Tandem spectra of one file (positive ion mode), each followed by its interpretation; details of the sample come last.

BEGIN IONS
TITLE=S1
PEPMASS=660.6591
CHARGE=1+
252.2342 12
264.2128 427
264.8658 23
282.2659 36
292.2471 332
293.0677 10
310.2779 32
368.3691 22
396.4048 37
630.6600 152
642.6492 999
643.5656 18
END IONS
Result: Best ion formula, uncertain: C44H86NO2+. This scan alone may not settle the call. Eluted at 66.6 min.
Peak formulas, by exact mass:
642.6492 C44H84NO+

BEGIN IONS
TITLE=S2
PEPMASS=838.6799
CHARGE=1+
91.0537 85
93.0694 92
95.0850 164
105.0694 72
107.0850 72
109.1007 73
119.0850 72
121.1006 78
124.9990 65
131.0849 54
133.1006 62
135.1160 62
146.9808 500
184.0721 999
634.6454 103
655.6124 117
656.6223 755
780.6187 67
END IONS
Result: Fragments with one fitting formula: 135.1160 C10H15+, 133.1006 C10H13+, 131.0849 C10H11+, 121.1006 C9H13+, 119.0850 C9H11+, 109.1007 C8H13+, 107.0850 C8H11+, 105.0694 C8H9+, 95.0850 C7H11+, 93.0694 C7H9+, 91.0537 C7H7+. Eluted at 66.0 min.

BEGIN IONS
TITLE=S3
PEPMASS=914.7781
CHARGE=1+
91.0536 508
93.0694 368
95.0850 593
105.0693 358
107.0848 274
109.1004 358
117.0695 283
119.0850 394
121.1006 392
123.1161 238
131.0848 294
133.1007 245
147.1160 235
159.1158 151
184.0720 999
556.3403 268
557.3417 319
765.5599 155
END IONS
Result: Fragments with one fitting formula: 159.1158 C12H15+, 147.1160 C11H15+, 133.1007 C10H13+, 131.0848 C10H11+, 123.1161 C9H15+, 121.1006 C9H13+, 119.0850 C9H11+, 117.0695 C9H9+, 109.1004 C8H13+, 107.0848 C8H11+, 105.0693 C8H9+, 95.0850 C7H11+, 93.0694 C7H9+, 91.0536 C7H7+. Eluted at 66.1 min.

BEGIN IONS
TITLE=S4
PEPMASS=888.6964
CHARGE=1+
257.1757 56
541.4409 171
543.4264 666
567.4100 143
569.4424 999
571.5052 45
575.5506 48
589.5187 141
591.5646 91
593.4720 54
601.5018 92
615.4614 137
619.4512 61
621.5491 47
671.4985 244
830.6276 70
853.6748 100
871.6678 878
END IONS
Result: The ion is C57H94NO6+. Class: Glycerolipids. This scan alone may not settle the call. Eluted at 66.3 min.
Peak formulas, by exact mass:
830.6276 C53H84NO6+
671.4985 C45H67O4+
593.4720 C36H65O6+
591.5646 C39H75O3+
575.5506 C42H71+
571.5052 C38H67O3+
569.4424 C36H59NO4+•
543.4264 C34H57NO4+•
541.4409 C32H61O6+

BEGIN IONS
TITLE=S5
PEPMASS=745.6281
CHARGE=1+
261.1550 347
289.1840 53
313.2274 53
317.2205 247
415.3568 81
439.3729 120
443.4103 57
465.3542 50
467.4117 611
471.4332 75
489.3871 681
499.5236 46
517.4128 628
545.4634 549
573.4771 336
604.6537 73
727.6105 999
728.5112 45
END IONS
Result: The ion is C47H85O6+. This scan alone may not settle the call. Some main peaks are unassigned, so the spectrum may be mixed. Eluted at 66.3 min.

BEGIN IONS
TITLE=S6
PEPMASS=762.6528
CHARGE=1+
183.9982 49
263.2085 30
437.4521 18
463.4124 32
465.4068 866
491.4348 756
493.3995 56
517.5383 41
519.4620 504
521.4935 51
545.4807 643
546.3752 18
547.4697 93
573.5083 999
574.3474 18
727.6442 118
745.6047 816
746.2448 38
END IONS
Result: The ion is C47H88NO6+. This scan alone may not settle the call. Eluted at 65.9 min.

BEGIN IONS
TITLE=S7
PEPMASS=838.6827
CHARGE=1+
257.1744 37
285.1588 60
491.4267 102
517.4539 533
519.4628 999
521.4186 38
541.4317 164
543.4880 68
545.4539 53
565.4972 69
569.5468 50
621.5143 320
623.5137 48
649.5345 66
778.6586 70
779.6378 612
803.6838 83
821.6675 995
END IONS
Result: Best ion formula, uncertain: C53H92NO6+. Eluted at 66.3 min.
Peak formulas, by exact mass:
779.6378 C50H85NO5+•
649.5345 C40H73O6+
569.5468 C36H73O4+
565.4972 C39H65O2+
545.4539 C35H61O4+
543.4880 C40H63+
519.4628 C33H61NO3+•
491.4267 C28H59O6+

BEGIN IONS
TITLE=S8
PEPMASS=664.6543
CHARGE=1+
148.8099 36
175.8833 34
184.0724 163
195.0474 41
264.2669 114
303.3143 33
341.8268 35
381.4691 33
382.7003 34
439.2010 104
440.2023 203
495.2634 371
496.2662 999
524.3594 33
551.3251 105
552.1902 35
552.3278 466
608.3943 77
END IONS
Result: Best ion formula, uncertain: C43H86NO3+. Some main peaks are unassigned, so the spectrum may be mixed. Eluted at 65.9 min.

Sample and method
Organism or sample type: Mus musculus
Study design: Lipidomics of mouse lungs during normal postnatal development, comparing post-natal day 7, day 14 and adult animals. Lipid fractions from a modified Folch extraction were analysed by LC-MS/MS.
This injection: material: lung; method: LC-MS/MS lipidomics, HSS T3 column, Velos Orbitrap, positive mode; strain: C57BL/6J
Project: Lipidomics reveals dramatic lipid compositional changes in the maturing postnatal lung
